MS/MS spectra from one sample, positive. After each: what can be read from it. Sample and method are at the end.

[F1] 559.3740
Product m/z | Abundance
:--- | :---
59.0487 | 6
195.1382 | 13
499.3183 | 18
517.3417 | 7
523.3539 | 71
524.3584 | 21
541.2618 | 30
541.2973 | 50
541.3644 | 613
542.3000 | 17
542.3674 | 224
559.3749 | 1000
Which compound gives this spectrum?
Tentative composition C32H51N2O6+. Confidence 0.57. Observed at 11.2 min.
Chance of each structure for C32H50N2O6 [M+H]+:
- CC1CC(C)CC(C)C(O)C(C#N)=CC=CCC(C2CCCC2C(=O)N2CCOCC2)OC(=O)CC(O)C(C)C1 0.12
- CC1(C)CC(C(CC(=O)O)NC(=O)CON=C2C=C3CCC4C(CCC5(C)C4CCC5(C)O)C3(C)CC2)CCO1 0.04
- other 0.84
Peak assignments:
- 523.3539 C32H47N2O4+ loss of 2 H2O
- 541.3644 C32H49N2O5+ loss of H2O
- 559.3749 C32H51N2O6+ precursor

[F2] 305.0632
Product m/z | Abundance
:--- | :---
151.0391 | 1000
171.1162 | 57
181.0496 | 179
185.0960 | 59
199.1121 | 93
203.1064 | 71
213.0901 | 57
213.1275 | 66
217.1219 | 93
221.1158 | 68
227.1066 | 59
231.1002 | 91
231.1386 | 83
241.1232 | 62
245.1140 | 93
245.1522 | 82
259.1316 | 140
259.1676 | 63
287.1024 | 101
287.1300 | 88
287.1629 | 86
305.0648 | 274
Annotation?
Likely formula C13H14O7 ([M+Na]+, ion C13H14NaO7+). This ion alone may not settle the call. Confidence 0.89. Observed at 9.3 min.
Peak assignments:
- 151.0391 C8H7O3+ loss of C5H7NaO4
- 181.0496 C9H9O4+ loss of C4H5NaO3
- 305.0648 C13H14NaO7+ precursor

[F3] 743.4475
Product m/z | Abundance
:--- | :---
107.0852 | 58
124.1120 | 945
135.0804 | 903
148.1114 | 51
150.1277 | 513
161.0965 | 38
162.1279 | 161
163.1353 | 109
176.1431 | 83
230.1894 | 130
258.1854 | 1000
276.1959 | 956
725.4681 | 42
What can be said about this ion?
Low-mass fragments fit 162.1279 C11H16N+, 150.1277 C10H16N+, 148.1114 C10H14N+, 135.0804 C9H11O+, 124.1120 C8H14N+, 107.0852 C8H11+. Candidate ion formulas, none certain: C41H63N2O10+ 0.21. Observed at 9.3 min.

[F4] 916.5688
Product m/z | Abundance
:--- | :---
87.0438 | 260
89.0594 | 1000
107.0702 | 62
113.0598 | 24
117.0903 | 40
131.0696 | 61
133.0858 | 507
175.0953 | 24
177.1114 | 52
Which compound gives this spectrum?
[M+NH4]+ of C40H82O21, probably OCCOCCOCCOCCOCCOCCOCCOCCOCCOCCOCCOCCOCCOCCOCCOCCOCCOCCOCCOCCO. Confidence 0.77. Observed at 8.9 min.
Chance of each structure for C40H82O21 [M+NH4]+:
- OCCOCCOCCOCCOCCOCCOCCOCCOCCOCCOCCOCCOCCOCCOCCOCCOCCOCCOCCOCCO 0.77
- other 0.23
Peak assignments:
- 87.0438 C4H7O2+
- 89.0594 C4H9O2+ from *CCOCCO
- 107.0702 C4H11O3+ from *OCCOCCO
- 131.0696 C6H11O3+
- 133.0858 C6H13O3+ from *CCOCCOCCO
- 177.1114 C8H17O4+ from *CCOCCOCCOCCO

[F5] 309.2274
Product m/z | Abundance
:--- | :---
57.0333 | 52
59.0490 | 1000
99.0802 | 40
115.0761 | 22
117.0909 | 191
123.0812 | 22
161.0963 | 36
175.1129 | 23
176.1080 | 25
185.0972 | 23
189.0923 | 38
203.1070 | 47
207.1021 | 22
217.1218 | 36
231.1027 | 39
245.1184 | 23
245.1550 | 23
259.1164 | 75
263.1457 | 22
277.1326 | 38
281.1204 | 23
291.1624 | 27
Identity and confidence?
[M+H]+ of C15H32O6; a weak lead is PPG (5), CC(O)COC(C)COC(C)COC(C)COC(C)CO or something close to it. A better scan would help confirm this. Confidence 0.63. Observed at 8.6 min.
Chance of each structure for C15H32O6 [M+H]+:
- PPG (5), CC(O)COC(C)COC(C)COC(C)COC(C)CO 0.39
- CC(O)COC(C)COCC(C)OCC(C)OCC(C)O 0.14
- 2-[2,2-bis(2-hydroxypropoxymethyl)butoxy]propan-1-ol, CCC(COCC(C)O)(COCC(C)O)COC(C)CO 0.03
- other 0.44
Peak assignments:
- 57.0333 C3H5O+
- 59.0490 C3H7O+
- 117.0909 C6H13O2+ loss of C9H20O4

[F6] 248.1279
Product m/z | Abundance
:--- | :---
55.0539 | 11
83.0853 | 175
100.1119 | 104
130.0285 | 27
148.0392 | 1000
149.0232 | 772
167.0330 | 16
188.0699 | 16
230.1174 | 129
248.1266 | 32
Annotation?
[M+H]+ of C14H17NO3, probably 2-(cyclohexylcarbamoyl)benzoic acid, O=C(O)c1ccccc1C(=O)NC1CCCCC1. Likely class: Benzene and substituted derivatives. Confidence 0.76. Observed at 9.2 min.
Chance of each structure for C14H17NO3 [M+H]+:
- 2-(cyclohexylcarbamoyl)benzoic acid, O=C(O)c1ccccc1C(=O)NC1CCCCC1 0.76
- other 0.24
Peak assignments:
- 83.0853 C6H11+ from *C1CCCCC1
- 100.1119 C6H14N+ from *NC1CCCCC1
- 148.0392 C8H6NO2+ loss of C6H12O
- 149.0232 C8H5O3+ from *C(=O)c1ccccc1C(=O)O
- 230.1174 C14H16NO2+ loss of H2O
- 248.1266 C14H18NO3+ precursor

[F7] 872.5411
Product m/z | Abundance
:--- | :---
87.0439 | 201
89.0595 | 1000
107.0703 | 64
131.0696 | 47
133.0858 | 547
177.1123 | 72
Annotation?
[M+NH4]+ of C38H78O20, probably OCCOCCOCCOCCOCCOCCOCCOCCOCCOCCOCCOCCOCCOCCOCCOCCOCCOCCOCCO. Likely class: Organooxygen compounds. Confidence 0.73. Observed at 8.6 min.
Chance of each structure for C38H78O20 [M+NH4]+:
- OCCOCCOCCOCCOCCOCCOCCOCCOCCOCCOCCOCCOCCOCCOCCOCCOCCOCCOCCO 0.73
- other 0.27
Peak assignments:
- 87.0439 C4H7O2+
- 89.0595 C4H9O2+ from *CCOCCO
- 107.0703 C4H11O3+ from *OCCOCCO
- 131.0696 C6H11O3+
- 133.0858 C6H13O3+ from *CCOCCOCCO
- 177.1123 C8H17O4+ from *CCOCCOCCOCCO

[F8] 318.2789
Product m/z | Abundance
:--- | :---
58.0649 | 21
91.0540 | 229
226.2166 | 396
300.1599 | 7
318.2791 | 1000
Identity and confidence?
Likely formula C21H36NO ([M]+, ion C21H36NO+). Likely class: Benzene and substituted derivatives. Confidence 0.88. Observed at 10.7 min.
Chance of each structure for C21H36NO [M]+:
- CC(=O)CCCCCCCCCC[N+](C)(C)Cc1ccccc1 (in silico) 0.23
- other 0.77
Peak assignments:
- 58.0649 C3H8N+
- 91.0540 C7H7+
- 226.2166 C14H28NO+ loss of C7H8
- 318.2791 C21H36NO+ precursor

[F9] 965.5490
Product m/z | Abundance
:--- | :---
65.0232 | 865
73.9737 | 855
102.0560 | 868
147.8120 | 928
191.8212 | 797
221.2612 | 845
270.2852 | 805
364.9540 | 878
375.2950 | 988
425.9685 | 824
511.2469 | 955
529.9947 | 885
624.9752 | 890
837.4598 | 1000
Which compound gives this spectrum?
The ion is C42H86NaO22+. This ion alone may not settle the call. Observed at 9.1 min.

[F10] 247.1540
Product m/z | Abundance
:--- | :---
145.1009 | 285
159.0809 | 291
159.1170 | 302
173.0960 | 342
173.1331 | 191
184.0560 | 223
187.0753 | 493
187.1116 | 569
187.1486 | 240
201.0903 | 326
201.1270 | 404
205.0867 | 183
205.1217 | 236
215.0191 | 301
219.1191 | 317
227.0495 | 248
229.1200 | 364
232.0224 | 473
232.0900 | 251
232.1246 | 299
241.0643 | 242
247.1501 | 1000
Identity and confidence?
The ion is C12H23O5+. This ion alone may not settle the call. Observed at 10.5 min.

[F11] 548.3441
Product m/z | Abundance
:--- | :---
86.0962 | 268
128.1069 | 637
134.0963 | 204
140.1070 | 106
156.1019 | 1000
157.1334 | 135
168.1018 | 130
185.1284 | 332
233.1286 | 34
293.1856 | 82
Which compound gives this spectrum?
Tentative composition C28H46N5O6+. Confidence 0.57. Observed at 10.7 min.
Peak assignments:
- 86.0962 C5H12N+
- 128.1069 C7H14NO+
- 134.0963 C9H12N+
- 140.1070 C8H14NO+
- 156.1019 C8H14NO2+
- 157.1334 C8H17N2O+
- 168.1018 C9H14NO2+
- 185.1284 C9H17N2O2+
- 293.1856 C16H25N2O3+

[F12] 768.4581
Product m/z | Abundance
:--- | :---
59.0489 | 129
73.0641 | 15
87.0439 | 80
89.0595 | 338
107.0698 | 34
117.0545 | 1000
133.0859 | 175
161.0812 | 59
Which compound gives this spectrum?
[M+NH4]+ of C33H66O18; best candidate, uncertain: COC(=O)COCCOCCOCCOCCOCCOCCOCCOCCOCCOCCOCCOCCOCCOCCOCCO. Likely class: Carboxylic acids and derivatives. Confidence 0.52. Observed at 9.2 min.
Chance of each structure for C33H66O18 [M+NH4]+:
- COC(=O)COCCOCCOCCOCCOCCOCCOCCOCCOCCOCCOCCOCCOCCOCCOCCO 0.52
- O=C(O)CCOCCOCCOCCOCCOCCOCCOCCOCCOCCOCCOCCOCCOCCOCCOCCO 0.09
- other 0.39
Peak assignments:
- 59.0489 C3H7O+
- 87.0439 C4H7O2+
- 89.0595 C4H9O2+
- 117.0545 C5H9O3+
- 133.0859 C6H13O3+
- 161.0812 C7H13O4+

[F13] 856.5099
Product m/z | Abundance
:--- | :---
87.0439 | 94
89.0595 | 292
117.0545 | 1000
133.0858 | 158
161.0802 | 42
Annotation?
[M+NH4]+ of C37H74O20; best candidate, uncertain: COC(=O)COCCOCCOCCOCCOCCOCCOCCOCCOCCOCCOCCOCCOCCOCCOCCOCCOCCO. Likely class: Carboxylic acids and derivatives. Confidence 0.52. Observed at 9.6 min.
Chance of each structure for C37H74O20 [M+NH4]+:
- COC(=O)COCCOCCOCCOCCOCCOCCOCCOCCOCCOCCOCCOCCOCCOCCOCCOCCOCCO 0.52
- O=C(O)CCOCCOCCOCCOCCOCCOCCOCCOCCOCCOCCOCCOCCOCCOCCOCCOCCOCCO 0.07
- other 0.41
Peak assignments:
- 87.0439 C4H7O2+
- 89.0595 C4H9O2+
- 117.0545 C5H9O3+
- 133.0858 C6H13O3+
- 161.0802 C7H13O4+

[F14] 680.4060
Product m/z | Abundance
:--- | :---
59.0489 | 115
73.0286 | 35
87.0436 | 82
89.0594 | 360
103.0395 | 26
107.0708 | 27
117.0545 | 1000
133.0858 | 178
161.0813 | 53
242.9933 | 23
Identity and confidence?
[M+NH4]+ of C29H58O16; best candidate, uncertain: COC(=O)COCCOCCOCCOCCOCCOCCOCCOCCOCCOCCOCCOCCOCCO. Likely class: Carboxylic acids and derivatives. Confidence 0.68. Observed at 8.6 min.
Chance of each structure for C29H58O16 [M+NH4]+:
- COC(=O)COCCOCCOCCOCCOCCOCCOCCOCCOCCOCCOCCOCCOCCO 0.68
- O=C(O)CCOCCOCCOCCOCCOCCOCCOCCOCCOCCOCCOCCOCCOCCO 0.03
- other 0.29
Peak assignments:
- 59.0489 C3H7O+
- 87.0436 C4H7O2+
- 89.0594 C4H9O2+
- 117.0545 C5H9O3+
- 133.0858 C6H13O3+
- 161.0813 C7H13O4+

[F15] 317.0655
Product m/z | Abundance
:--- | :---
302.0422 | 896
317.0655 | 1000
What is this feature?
The ion is C16H13O7+. A better scan would help confirm this. Confidence 0.98. Observed at 10.3 min.
Peak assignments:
- 302.0422 C15H10O7+•
- 317.0655 C16H13O7+ precursor

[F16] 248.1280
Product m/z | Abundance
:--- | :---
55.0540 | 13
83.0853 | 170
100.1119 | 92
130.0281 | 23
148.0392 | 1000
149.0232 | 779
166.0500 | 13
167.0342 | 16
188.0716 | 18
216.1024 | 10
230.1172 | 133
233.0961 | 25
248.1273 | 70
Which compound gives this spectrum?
[M+H]+ of C14H17NO3, probably 2-(cyclohexylcarbamoyl)benzoic acid, O=C(O)c1ccccc1C(=O)NC1CCCCC1. Confidence 0.76. Observed at 9.1 min.
Chance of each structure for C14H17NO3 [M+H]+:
- 2-(cyclohexylcarbamoyl)benzoic acid, O=C(O)c1ccccc1C(=O)NC1CCCCC1 0.76
- other 0.24
Peak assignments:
- 83.0853 C6H11+ from *C1CCCCC1
- 100.1119 C6H14N+ from *NC1CCCCC1
- 148.0392 C8H6NO2+ loss of C6H12O
- 149.0232 C8H5O3+ from *C(=O)c1ccccc1C(=O)O
- 230.1172 C14H16NO2+ loss of H2O
- 248.1273 C14H18NO3+ precursor

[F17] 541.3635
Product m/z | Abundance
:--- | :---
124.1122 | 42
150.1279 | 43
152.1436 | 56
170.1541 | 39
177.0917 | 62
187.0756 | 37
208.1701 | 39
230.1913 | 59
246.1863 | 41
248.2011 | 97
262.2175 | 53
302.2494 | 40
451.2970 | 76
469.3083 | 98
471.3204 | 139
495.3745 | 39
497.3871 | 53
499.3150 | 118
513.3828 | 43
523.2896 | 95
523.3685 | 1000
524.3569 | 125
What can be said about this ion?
Tentative composition C32H49N2O5+. A better scan would help confirm this. Observed at 11.2 min.

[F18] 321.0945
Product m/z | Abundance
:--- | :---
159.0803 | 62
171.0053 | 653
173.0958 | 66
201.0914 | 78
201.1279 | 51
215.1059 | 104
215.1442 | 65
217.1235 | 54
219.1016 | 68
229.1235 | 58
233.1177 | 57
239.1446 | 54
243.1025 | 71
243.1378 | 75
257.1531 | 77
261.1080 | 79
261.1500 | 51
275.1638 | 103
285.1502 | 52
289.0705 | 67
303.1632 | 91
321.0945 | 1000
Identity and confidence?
Unassigned. Observed at 9.8 min.

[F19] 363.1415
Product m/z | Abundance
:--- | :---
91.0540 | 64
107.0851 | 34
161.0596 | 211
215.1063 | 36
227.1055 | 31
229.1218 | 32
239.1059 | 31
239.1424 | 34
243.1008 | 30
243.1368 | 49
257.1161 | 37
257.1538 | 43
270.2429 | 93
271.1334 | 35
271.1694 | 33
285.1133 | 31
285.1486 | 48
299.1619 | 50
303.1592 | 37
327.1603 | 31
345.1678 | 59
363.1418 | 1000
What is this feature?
Likely formula C17H24O7 ([M+Na]+, ion C17H24NaO7+). Likely class: Benzene and substituted derivatives. This ion alone may not settle the call. Confidence 0.89. Observed at 10.9 min.
Peak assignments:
- 91.0540 C7H7+
- 107.0851 C8H11+
- 161.0596 C10H9O2+
- 215.1063 C14H15O2+ loss of C3H9NaO5
- 229.1218 C15H17O2+ loss of C2H7NaO5
- 239.1059 C16H15O2+ loss of CH9NaO5
- 243.1008 C15H15O3+ loss of C2H9NaO4
- 271.1334 C17H19O3+ loss of H5NaO4
- 363.1418 C17H24NaO7+ precursor

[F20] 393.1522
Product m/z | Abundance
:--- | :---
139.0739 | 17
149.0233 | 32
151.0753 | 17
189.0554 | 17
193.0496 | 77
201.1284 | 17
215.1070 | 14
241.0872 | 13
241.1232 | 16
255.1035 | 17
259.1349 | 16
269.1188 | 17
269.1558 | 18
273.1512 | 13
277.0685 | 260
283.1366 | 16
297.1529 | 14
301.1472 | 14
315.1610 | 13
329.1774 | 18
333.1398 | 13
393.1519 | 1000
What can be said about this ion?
Likely formula C18H26O8 ([M+Na]+, ion C18H26NaO8+). Confidence 0.77. Observed at 10.2 min.
Peak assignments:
- 149.0233 C8H5O3+
- 151.0753 C9H11O2+
- 189.0554 C11H9O3+
- 193.0496 C10H9O4+
- 215.1070 C14H15O2+ loss of C4H11NaO6
- 241.1232 C16H17O2+ loss of C2H9NaO6
- 277.0685 C12H14NaO6+ loss of C6H12O2
- 393.1519 C18H26NaO8+ precursor

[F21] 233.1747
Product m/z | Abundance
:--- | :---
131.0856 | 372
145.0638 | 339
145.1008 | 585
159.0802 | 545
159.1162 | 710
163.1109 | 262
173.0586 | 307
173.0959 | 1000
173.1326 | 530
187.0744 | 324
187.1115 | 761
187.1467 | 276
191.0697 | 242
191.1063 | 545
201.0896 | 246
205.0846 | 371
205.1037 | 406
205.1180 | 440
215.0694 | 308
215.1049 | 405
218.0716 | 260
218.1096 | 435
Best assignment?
Not annotated. Observed at 9.5 min.

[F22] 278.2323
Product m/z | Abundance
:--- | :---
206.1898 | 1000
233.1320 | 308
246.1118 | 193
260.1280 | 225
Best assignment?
Tentative composition C14H32NO4+. Confidence 0.51. Observed at 9.6 min.
Peak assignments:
- 206.1898 C14H24N+ loss of H8O4

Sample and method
Source given for the study: environmental samples
MS platform: Q Exactive
Preparation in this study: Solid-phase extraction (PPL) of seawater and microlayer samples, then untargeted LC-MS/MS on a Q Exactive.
Material: total organic matter
Extract: solid-phase extraction (PPL)
Setting: seaspray mesocosm
Dataset: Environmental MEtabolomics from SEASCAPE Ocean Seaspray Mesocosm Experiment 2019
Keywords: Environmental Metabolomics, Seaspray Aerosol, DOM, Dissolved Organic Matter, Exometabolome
